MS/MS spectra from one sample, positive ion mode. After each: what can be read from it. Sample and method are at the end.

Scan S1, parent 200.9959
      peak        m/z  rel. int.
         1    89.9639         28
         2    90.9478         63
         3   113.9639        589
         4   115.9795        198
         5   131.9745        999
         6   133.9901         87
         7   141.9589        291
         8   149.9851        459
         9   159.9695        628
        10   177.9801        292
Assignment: Likely inorganic or metal-containing ion. (p = 0.80). Observed at 0.6 min.

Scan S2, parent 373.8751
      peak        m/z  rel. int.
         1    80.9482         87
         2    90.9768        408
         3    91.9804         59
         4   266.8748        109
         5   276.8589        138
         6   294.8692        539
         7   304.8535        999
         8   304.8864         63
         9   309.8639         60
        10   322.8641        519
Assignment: Likely inorganic or metal-containing ion. (p = 0.65). Observed at 0.6 min.

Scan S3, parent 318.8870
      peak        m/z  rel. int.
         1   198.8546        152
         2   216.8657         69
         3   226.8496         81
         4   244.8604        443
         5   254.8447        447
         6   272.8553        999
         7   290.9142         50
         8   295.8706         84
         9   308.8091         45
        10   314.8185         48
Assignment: Likely inorganic or metal-containing ion. (p = 0.80). Observed at 0.6 min.

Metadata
Source given for the study: environmental samples
Mass spectrometer: Q Exactive
Study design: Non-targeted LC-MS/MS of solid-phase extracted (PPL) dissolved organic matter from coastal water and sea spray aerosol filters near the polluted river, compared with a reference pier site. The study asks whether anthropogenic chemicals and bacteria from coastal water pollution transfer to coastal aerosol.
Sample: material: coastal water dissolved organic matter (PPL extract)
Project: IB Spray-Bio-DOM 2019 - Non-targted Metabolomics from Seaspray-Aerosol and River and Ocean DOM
